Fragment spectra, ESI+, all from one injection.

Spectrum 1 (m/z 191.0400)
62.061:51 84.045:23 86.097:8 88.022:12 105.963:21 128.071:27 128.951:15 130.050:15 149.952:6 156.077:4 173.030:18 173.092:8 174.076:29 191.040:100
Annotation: Precursor loses H2O to 173.030. No formula scored well. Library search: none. Retention time: 0.6 min.

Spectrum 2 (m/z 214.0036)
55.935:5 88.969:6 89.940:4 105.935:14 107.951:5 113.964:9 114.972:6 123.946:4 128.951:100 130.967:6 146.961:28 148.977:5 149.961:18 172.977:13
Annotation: Likely inorganic or metal-containing ion. Estimated probability 0.80. Retention time: 0.9 min.

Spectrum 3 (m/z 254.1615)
95.060:10[C5H7N2+] 112.087:10[C5H10N3+] 167.118:5[C9H15N2O+] 194.129:14[C10H16N3O+] 195.113:80[C10H15N2O2+] 236.176:6 237.135:6[C11H17N4O2+] 254.162:100[C11H20N5O2+ precursor]
Annotation: [M+H]+ of C11H19N5O2; a weak lead is Verpacamide A, NC(N)=NCCCC1NC(=O)C2CCCN2C1=O or something close to it. Likely class: Carboxylic acids and derivatives. Estimated probability 0.59. Retention time: 0.7 min.
Candidates for C11H19N5O2 [M+H]+, with the chance of each: Verpacamide A, NC(N)=NCCCC1NC(=O)C2CCCN2C1=O (59%) | none of these (41%)

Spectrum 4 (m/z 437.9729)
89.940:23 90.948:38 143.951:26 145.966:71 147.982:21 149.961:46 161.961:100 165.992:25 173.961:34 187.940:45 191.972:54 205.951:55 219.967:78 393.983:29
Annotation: Likely inorganic or metal-containing ion. Estimated probability 0.80. Retention time: 0.9 min.

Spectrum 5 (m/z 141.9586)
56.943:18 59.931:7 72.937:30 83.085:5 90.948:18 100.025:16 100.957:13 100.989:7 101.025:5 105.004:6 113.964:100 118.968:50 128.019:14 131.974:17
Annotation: Likely inorganic or metal-containing ion. Estimated probability 0.80. Retention time: 0.8 min.

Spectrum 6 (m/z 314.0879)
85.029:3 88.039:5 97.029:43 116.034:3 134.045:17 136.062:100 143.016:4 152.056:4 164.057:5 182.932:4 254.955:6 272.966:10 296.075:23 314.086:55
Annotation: Formula candidates: C14H12N5O4+ 0.51. Top candidate: [M+H]+ of C14H11N5O4. If C14H12N5O4+: fragment formulas: 164.057 C6H6N5O+, 136.062 C5H6N5+, 97.029 C5H5O2+, 88.039 C3H6NO2+. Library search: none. Retention time: 0.7 min.

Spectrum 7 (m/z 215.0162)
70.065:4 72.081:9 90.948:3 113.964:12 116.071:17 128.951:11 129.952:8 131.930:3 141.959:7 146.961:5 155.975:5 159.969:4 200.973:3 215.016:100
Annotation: Likely inorganic or metal-containing ion. Estimated probability 0.80. Retention time: 0.7 min.

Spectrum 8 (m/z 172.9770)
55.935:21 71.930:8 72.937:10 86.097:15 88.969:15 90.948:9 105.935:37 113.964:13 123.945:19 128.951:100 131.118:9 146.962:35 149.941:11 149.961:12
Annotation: Likely inorganic or metal-containing ion. Estimated probability 0.80. Retention time: 0.8 min.

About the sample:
MS platform: Q Exactive
Method: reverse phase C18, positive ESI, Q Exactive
Material: Tomato
Extract: methanol-water 4:1
Project: Burger ingredients common human diet
MassIVE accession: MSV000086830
